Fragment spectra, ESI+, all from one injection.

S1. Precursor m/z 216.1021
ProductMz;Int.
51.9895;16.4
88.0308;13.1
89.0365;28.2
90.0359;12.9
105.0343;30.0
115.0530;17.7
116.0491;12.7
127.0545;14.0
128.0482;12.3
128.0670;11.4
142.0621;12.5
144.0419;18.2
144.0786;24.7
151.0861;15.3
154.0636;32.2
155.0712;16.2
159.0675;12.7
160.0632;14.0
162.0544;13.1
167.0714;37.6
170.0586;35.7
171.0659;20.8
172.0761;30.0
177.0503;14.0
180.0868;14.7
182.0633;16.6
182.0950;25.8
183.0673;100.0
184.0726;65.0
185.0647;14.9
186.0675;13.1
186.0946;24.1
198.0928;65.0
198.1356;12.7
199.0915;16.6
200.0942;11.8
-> Losses from the precursor: C2H6O to 170.0586. By mass alone: 127.0545 C10H7+, 116.0491 C8H6N+. Observed at 243 s.

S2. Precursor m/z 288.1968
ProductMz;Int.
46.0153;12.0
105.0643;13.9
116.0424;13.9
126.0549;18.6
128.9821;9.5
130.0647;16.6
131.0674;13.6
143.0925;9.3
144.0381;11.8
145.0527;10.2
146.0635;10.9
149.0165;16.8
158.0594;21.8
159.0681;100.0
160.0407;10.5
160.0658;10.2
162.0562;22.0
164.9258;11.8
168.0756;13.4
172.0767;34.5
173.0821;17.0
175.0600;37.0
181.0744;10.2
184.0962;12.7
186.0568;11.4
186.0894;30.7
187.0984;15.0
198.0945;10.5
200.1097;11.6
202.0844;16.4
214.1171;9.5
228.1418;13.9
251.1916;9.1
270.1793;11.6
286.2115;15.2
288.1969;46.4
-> Tentative composition C18H26NO2+. Observed at 381 s.

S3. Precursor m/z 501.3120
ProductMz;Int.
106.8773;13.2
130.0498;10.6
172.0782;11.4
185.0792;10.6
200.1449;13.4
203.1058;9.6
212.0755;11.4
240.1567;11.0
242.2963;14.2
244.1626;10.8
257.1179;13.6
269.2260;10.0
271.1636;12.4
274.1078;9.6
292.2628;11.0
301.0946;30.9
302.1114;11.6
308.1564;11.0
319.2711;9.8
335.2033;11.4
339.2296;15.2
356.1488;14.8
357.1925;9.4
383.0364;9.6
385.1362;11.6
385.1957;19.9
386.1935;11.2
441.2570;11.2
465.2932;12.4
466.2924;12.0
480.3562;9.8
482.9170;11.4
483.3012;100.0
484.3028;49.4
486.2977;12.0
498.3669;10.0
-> Losses from the precursor: H2O to 483.3012. By mass alone: 130.0498 C5H8NO3+. Observed at 427 s.

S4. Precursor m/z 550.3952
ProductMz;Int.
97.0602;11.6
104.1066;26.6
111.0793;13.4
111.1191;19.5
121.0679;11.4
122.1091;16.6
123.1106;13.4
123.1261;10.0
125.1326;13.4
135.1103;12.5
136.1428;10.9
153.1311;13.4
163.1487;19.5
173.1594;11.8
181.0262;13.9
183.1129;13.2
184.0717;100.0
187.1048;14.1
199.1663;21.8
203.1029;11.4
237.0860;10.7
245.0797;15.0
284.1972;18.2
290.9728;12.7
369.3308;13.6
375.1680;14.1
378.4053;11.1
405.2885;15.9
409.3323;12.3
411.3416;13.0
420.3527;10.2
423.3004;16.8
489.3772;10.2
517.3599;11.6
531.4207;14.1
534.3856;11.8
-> By mass alone: 163.1487 C12H19+, 125.1326 C9H17+, 104.1066 C5H14NO+. Observed at 489 s.

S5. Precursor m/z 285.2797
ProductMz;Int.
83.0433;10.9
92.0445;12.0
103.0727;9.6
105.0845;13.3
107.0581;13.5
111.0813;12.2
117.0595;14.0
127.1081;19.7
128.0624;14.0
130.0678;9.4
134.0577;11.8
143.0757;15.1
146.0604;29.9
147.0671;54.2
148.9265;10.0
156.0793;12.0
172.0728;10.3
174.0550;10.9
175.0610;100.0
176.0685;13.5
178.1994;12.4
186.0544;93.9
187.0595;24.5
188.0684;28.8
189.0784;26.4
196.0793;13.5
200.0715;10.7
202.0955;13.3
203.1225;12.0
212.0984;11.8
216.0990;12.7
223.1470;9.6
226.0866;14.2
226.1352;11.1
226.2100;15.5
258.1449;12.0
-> Not annotated. Observed at 577 s.

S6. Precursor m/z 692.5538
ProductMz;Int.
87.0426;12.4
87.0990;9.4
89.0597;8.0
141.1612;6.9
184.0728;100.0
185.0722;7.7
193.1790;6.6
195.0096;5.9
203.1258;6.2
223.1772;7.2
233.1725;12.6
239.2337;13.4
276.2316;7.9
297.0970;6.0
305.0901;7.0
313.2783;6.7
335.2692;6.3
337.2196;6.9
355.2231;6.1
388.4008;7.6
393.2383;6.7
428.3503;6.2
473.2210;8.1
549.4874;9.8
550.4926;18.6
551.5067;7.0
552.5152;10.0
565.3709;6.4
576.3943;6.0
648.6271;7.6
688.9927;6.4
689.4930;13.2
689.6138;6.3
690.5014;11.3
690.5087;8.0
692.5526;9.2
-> Tentatively the lipid PC O-30:0 (C38H78NO7P, [M+H]+). A better scan would help confirm this. (p = 0.69). Observed at 585 s.
Peaks:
87.0426 = C4H7O2+
203.1258 = C10H19O4+
233.1725 = C12H25O4+
276.2316 = C18H30NO+
335.2692 = C18H40O3P+
393.2383 = C19H38O6P+
549.4874 = C35H65O4+
550.4926 = C31H69NO4P+
692.5526 = C38H79NO7P+ precursor

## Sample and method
Source given for the study: Homo sapiens
Mass spectrometer: maXis
Preparation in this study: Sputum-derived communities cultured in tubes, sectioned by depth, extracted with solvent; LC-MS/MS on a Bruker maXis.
This injection: material: sputum culture section
Study: 3D WinCF Tubes
MassIVE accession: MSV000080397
